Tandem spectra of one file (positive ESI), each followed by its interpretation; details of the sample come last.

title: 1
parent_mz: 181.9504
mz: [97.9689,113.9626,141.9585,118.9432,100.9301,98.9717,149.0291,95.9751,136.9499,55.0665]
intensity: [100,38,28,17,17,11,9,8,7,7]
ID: Reads as inorganic or metal-containing ion. RT = 16.6 min

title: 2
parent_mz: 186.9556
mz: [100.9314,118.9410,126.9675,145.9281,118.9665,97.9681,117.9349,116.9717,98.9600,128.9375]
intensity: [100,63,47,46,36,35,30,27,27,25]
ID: Reads as inorganic or metal-containing ion. A better scan would help confirm this. RT = 16.6 min

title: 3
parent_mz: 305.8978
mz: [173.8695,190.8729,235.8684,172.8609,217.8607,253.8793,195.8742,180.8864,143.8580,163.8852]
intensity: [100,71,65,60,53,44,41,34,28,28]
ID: Reads as inorganic or metal-containing ion. RT = 16.9 min

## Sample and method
Source: Homo sapiens
Instrument: maXis
Preparation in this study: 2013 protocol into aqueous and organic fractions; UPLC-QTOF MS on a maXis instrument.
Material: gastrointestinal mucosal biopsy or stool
Method: aqueous extract, maXis
Project: Human dataset
Accession: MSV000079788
